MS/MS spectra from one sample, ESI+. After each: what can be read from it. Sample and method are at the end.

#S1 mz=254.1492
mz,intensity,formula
55.0548,154,C4H7+ loss of C8H13N3O3
69.0339,156,C4H5O+ loss of C8H15N3O2
70.0655,185,C4H8N+ loss of C8H12N2O3
81.0337,187,C5H5O+ loss of C7H15N3O2
83.0493,144,C5H7O+ loss of C7H13N3O2
84.0811,190,C5H10N+ loss of C7H10N2O3
101.0598,245,C5H9O2+ loss of C7H11N3O
111.0443,146,C6H7O2+ loss of C6H13N3O
129.0548,146,C6H9O3+ loss of C6H11N3
140.0818,149,C6H10N3O+ loss of C6H10O2
142.0473,101,
150.0914,132,C9H12NO+ loss of C3H8N2O2
153.1023,389,C8H13N2O+ loss of C4H7NO2
167.1181,138,C9H15N2O+ loss of C3H5NO2
194.1288,124,C10H16N3O+ loss of C2H4O2
195.1129,999,C10H15N2O2+ loss of C2H5NO
196.0968,447,C10H14NO3+ loss of C2H6N2
196.1162,107,
209.1283,131,C11H17N2O2+ loss of CH3NO
212.1392,172,C10H18N3O2+ loss of C2H2O
213.9230,113,
254.1509,533,precursor
Ion formula probably C12H20N3O3+. This scan alone may not settle the call. Observed at 39 s.

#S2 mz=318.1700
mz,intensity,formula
70.0654,85,C4H8N+
72.0811,56,C4H10N+
75.0556,132,
84.0445,81,C4H6NO+
84.0809,67,C5H10N+
86.0966,999,C5H12N+
87.0998,54,
116.0706,79,C5H10NO2+
129.0658,44,
169.0611,63,
186.0884,58,
189.1234,171,
243.1342,83,
245.0805,45,C14H13O4+ loss of C4H11N
273.0963,65,
Ion formula probably C18H24NO4+. This scan alone may not settle the call. Observed at 40 s.

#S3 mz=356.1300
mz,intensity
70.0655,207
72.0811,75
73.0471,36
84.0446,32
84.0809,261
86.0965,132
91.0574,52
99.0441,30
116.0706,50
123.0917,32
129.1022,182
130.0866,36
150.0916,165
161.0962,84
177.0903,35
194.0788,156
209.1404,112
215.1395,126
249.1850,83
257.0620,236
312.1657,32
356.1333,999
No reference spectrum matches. No confident formula. Mass differences fit C6H10O5 to 194.0788. By mass alone: 130.0866 C6H12NO2+, 123.0917 C7H11N2+, 116.0706 C5H10NO2+, 86.0965 C5H12N+, 84.0809 C5H10N+, 84.0446 C4H6NO+, 72.0811 C4H10N+, 70.0655 C4H8N+. Observed at 40 s.

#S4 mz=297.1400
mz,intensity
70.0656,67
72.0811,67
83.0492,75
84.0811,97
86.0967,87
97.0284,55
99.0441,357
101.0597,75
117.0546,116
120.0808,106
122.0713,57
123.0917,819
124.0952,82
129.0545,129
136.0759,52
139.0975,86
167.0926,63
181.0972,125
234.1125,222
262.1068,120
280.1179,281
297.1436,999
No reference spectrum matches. No confident formula. By mass alone: 120.0808 C8H10N+, 86.0967 C5H12N+, 84.0811 C5H10N+, 72.0811 C4H10N+, 70.0656 C4H8N+. Observed at 40 s.

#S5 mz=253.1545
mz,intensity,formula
55.0547,256,C4H7+ loss of C9H14N2O3
70.0654,177,C4H8N+ loss of C9H13NO3
72.0811,110,C4H10N+ loss of C9H11NO3
83.0494,101,C5H7O+ loss of C8H14N2O2
84.0810,324,C5H10N+ loss of C8H11NO3
85.0285,85,C4H5O2+ loss of C9H16N2O
86.0964,206,C5H12N+ loss of C8H9NO3
101.0598,430,C5H9O2+ loss of C8H12N2O
120.0809,128,C8H10N+ loss of C5H11NO3
124.0759,113,C7H10NO+ loss of C6H11NO2
129.1023,118,C6H13N2O+ loss of C7H8O2
135.0916,194,C8H11N2+ loss of C5H10O3
136.0755,85,C8H10NO+ loss of C5H11NO2
148.1124,279,C10H14N+ loss of C3H7NO3
149.1072,85,C9H13N2+ loss of C4H8O3
152.0703,78,C8H10NO2+ loss of C5H11NO
153.1023,686,C8H13N2O+ loss of C5H8O2
167.1177,135,C9H15N2O+ loss of C4H6O2
193.0972,141,C10H13N2O2+ loss of C3H8O
195.1128,709,C10H15N2O2+ loss of C3H6O
212.1398,157,
253.1546,999,precursor
Ion C13H21N2O3+, likely [M+H]+ of C13H20N2O3; structure open. Observed at 41 s.

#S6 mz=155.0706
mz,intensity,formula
56.9652,136,
67.0546,280,C5H7+ loss of C3H4O3
69.0702,132,C5H9+ loss of C3H2O3
72.9374,395,
81.0701,953,C6H9+ loss of C2H2O3
83.0494,240,C5H7O+ loss of C3H4O2
85.0285,166,C4H5O2+ loss of C4H6O
90.9477,161,
93.0700,133,C7H9+ loss of CH2O3
95.0494,116,C6H7O+ loss of C2H4O2
95.0856,161,
99.0441,117,C5H7O2+ loss of C3H4O
109.0649,608,C7H9O+ loss of CH2O2
109.1012,190,
111.0441,735,C6H7O2+ loss of C2H4O
113.9637,999,
124.0285,111,
127.0753,193,C7H11O2+ loss of CO
131.9743,316,
137.0597,393,C8H9O2+ loss of H2O
138.0185,403,
155.0705,372,precursor
Composition C8H11O3+; not identified further. Observed at 41 s.

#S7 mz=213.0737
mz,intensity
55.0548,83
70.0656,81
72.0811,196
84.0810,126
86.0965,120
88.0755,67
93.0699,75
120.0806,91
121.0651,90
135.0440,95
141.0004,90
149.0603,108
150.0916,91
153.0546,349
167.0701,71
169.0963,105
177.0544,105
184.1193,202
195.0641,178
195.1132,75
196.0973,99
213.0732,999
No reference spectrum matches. No confident formula. Mass differences fit H2O to 195.0641. By mass alone: 120.0806 C8H10N+, 70.0656 C4H8N+, 55.0548 C4H7+. Observed at 42 s.

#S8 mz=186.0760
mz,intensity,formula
55.9350,83,
69.0702,366,C5H9+ loss of C3H3NO4
84.9599,310,
86.0966,183,C5H12N+ loss of C3O4
93.0700,103,C7H9+ loss of CH3NO4
97.0648,80,C6H9O+ loss of C2H3NO3
112.0755,86,C6H10NO+ loss of C2H2O3
114.9563,77,
117.9799,144,
119.9752,96,
121.0649,388,
126.0914,341,
128.1071,187,
128.9507,85,
139.0755,191,
140.0706,963,C7H10NO2+ loss of CH2O2
141.0742,82,
145.1336,237,
163.9405,158,
168.0656,999,C8H10NO3+ loss of H2O
169.0690,112,
181.9506,75,
Ion C8H12NO4+, likely [M+H]+ of C8H11NO4; structure open. Observed at 42 s.

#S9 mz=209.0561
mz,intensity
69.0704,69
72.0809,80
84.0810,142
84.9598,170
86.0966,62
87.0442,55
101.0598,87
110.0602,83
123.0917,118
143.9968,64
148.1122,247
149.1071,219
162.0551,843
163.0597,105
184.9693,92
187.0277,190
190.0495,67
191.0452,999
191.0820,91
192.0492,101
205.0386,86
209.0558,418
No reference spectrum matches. Candidate ion formulas, none certain: C9H9N2O4+ 0.88. If right, neutral C9H8N2O4, [M+H]+. Under C9H9N2O4+: fragments: 191.0452 C9H7N2O3+, 110.0602 C6H8NO+. Mass differences fit H2O to 191.0452. Observed at 42 s.

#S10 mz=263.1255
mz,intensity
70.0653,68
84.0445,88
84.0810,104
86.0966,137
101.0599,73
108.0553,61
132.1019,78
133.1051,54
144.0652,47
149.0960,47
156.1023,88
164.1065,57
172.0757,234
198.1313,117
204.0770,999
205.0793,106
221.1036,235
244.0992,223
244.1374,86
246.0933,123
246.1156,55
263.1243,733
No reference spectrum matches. Candidate ion formulas, none certain: C11H15N6O2+ 0.12. By mass alone: 156.1023 C8H14NO2+, 108.0553 C5H6N3+, 86.0966 C5H12N+, 84.0810 C5H10N+, 84.0445 C4H6NO+, 70.0653 C4H8N+. Observed at 43 s.

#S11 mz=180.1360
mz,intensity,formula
56.9654,135,
70.0655,456,C4H8N+ loss of C7H10O
72.0811,218,C4H10N+ loss of C7H8O
79.0545,160,C6H7+ loss of C5H11NO
84.0810,777,C5H10N+ loss of C6H8O
84.9600,107,
86.0966,939,C5H12N+ loss of C6H6O
91.0544,106,C7H7+ loss of C4H11NO
93.0699,152,C7H9+ loss of C4H9NO
105.0336,319,
111.9683,295,
116.0709,108,
121.0651,169,C8H9O+ loss of C3H9N
129.1023,999,
132.1021,112,
135.0812,167,C9H11O+ loss of C2H7N
137.0602,299,
137.1070,327,
138.0551,152,
138.0914,420,C8H12NO+ loss of C3H6
139.9822,168,
163.0869,146,
Ion formula probably C11H18NO+. Observed at 43 s.

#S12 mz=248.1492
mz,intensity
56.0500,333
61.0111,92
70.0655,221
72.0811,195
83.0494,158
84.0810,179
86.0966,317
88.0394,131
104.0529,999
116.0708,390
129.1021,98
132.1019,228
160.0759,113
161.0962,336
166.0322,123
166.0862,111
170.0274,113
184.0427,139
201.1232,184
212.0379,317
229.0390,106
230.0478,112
Ion formula probably C11H22NO5+. This spectrum alone may not be enough to confirm it. Observed at 43 s.

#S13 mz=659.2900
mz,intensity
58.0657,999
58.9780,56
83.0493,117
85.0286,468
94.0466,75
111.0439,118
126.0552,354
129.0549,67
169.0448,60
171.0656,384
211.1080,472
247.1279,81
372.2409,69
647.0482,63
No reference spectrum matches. No confident formula. By mass alone: 129.0549 C6H9O3+, 85.0286 C4H5O2+, 58.0657 C3H8N+. Observed at 43 s.

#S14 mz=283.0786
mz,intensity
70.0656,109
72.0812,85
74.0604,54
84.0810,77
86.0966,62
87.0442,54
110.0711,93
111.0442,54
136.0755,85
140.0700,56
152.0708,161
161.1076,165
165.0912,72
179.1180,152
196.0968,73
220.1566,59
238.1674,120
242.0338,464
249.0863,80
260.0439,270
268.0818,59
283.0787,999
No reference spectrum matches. No confident formula. By mass alone: 110.0711 C5H8N3+, 87.0442 C4H7O2+, 74.0604 C3H8NO+, 72.0812 C4H10N+, 70.0656 C4H8N+. Observed at 44 s.

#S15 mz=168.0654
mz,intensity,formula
69.0702,658,C5H9+ loss of C3HNO3
70.0655,75,C4H8N+ loss of C4H2O3
84.9599,999,
93.0699,48,C7H9+ loss of CHNO3
95.0492,54,C6H7O+ loss of C2H3NO2
97.0649,50,C6H9O+ loss of C2HNO2
102.9703,201,
105.0335,42,C7H5O+ loss of CH5NO2
112.0758,123,C6H10NO+ loss of C2O2
120.9809,72,
121.0648,80,
123.0445,43,C7H7O2+ loss of CH3NO
139.0755,41,
140.0706,692,C7H10NO2+ loss of CO
141.0741,59,
143.9969,63,
168.0656,175,precursor
Ion formula probably C8H10NO3+. Observed at 44 s.

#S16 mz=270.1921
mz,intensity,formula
70.0655,252,C4H8N+
72.0811,209,C4H10N+ loss of C8H14N4O2
83.0605,99,C4H7N2+ loss of C8H17N3O2
84.0809,139,C5H10N+ loss of C7H14N4O2
97.0760,140,C5H9N2+ loss of C7H15N3O2
114.1027,999,C5H12N3+ loss of C7H12N2O2
120.0809,71,C8H10N+ loss of C4H14N4O2
122.0965,297,C8H12N+ loss of C4H12N4O2
128.1068,104,C7H14NO+ loss of C5H10N4O
147.0914,93,C9H11N2+ loss of C3H13N3O2
148.1120,229,C10H14N+ loss of C2H10N4O2
164.1182,109,C9H14N3+ loss of C3H10N2O2
170.1289,171,C8H16N3O+ loss of C4H8N2O
179.1293,69,C9H15N4+ loss of C3H9NO2
181.1447,127,C9H17N4+ loss of C3H7NO2
225.1346,72,C10H17N4O2+ loss of C2H7N
229.0396,98,
229.0823,235,
235.1551,78,C12H19N4O+ loss of H2O + NH3
248.0512,75,
252.1817,88,C12H22N5O+ loss of H2O
270.1924,363,precursor
Ion formula probably C12H24N5O2+. Observed at 44 s.

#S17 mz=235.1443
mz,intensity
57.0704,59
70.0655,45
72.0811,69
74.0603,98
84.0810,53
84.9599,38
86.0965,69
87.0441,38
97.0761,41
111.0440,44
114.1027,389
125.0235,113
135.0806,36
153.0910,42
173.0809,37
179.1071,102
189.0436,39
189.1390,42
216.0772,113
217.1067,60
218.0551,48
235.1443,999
Ion formula probably C13H19N2O2+. Observed at 45 s.

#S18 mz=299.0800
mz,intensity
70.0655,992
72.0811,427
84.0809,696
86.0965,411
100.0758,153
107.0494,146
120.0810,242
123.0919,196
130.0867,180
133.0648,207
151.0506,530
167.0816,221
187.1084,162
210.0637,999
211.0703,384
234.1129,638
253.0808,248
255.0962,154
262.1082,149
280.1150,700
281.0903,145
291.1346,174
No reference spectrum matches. No confident formula. By mass alone: 130.0867 C6H12NO2+, 123.0919 C7H11N2+, 120.0810 C8H10N+, 86.0965 C5H12N+, 84.0809 C5H10N+, 72.0811 C4H10N+, 70.0655 C4H8N+. Observed at 45 s.

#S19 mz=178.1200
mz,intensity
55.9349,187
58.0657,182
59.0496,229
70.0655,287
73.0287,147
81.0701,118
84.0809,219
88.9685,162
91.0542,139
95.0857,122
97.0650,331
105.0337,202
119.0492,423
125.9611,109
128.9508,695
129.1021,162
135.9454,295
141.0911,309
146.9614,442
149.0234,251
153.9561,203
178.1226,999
Ion C11H16NO+, likely [M+H]+ of C11H15NO; structure open. Observed at 45 s.

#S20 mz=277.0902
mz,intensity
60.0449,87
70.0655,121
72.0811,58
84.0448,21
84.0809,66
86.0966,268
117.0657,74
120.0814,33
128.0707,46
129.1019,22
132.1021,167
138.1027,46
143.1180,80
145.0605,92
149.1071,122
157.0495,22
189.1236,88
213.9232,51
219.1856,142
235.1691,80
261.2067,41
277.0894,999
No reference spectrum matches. No confident formula. By mass alone: 145.0605 C5H9N2O3+, 117.0657 C4H9N2O2+, 86.0966 C5H12N+, 84.0809 C5H10N+, 84.0448 C4H6NO+, 72.0811 C4H10N+, 70.0655 C4H8N+, 60.0449 C2H6NO+. Observed at 45 s.

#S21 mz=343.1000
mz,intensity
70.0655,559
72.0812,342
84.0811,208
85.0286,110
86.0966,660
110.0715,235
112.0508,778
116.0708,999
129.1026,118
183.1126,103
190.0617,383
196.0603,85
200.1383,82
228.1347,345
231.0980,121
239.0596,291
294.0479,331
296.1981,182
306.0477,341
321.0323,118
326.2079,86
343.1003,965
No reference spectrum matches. No confident formula. By mass alone: 129.1026 C6H13N2O+, 116.0708 C5H10NO2+, 86.0966 C5H12N+, 85.0286 C4H5O2+, 84.0811 C5H10N+, 72.0812 C4H10N+, 70.0655 C4H8N+. Observed at 46 s.

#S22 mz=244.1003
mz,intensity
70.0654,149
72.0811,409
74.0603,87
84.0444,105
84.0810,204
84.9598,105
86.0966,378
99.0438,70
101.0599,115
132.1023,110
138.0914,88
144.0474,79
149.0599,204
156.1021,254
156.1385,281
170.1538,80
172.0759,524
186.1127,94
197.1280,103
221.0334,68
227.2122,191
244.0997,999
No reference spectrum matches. Candidate ion formulas, none certain: C11H18NO3S+ 0.61. If right, neutral C11H17NO3S, [M+H]+. Under C11H18NO3S+: assigned ions: 186.1127 C9H16NO3+, 172.0759 C11H10NO+, 156.1385 C9H18NO+, 156.1021 C8H14NO2+, 149.0599 C9H9O2+, 144.0474 C6H10NOS+, 138.0914 C8H12NO+, 132.1023 C6H14NO2+, 101.0599 C5H9O2+, 99.0438 C5H7O2+, 86.0966 C5H12N+, 84.0810 C5H10N+, 84.0444 C4H6NO+, 74.0603 C3H8NO+, 72.0811 C4H10N+, 70.0654 C4H8N+. Observed at 46 s.

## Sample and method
Species: Rattus norvegicus
MS platform: Q Exactive
Preparation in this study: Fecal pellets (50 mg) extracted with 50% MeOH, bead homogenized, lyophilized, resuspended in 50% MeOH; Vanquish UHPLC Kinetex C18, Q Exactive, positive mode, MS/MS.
This injection: material: feces
Project: ONR RatStudy
